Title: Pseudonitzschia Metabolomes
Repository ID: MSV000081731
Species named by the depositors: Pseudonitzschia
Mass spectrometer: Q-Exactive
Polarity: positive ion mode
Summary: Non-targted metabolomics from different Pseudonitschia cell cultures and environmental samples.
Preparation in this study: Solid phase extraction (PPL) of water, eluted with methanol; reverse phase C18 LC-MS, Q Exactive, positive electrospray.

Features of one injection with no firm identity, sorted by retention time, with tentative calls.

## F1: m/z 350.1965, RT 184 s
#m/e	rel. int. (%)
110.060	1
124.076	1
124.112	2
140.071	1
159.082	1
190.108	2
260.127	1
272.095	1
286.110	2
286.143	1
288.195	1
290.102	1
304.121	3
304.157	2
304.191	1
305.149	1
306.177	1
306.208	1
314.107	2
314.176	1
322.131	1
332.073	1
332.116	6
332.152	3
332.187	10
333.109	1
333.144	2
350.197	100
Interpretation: Low-mass fragments fit 140.071 C7H10NO2+, 124.112 C8H14N+, 124.076 C7H10NO+, 110.060 C6H8NO+.

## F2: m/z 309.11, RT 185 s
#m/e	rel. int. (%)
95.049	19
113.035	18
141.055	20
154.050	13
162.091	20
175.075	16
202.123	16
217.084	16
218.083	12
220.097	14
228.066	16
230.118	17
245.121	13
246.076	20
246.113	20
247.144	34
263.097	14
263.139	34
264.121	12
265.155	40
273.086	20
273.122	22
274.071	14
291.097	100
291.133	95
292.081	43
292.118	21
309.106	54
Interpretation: Low-mass fragments fit 154.050 C7H8NO3+, 141.055 C7H9O3+, 113.035 C4H5N2O2+, 95.049 C6H7O+.

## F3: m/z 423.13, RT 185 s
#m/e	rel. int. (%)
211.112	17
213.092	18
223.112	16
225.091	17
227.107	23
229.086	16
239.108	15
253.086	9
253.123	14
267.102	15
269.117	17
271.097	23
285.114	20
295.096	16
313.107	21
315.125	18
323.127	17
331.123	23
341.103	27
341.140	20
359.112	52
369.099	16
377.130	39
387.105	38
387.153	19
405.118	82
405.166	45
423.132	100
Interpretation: Not annotated.
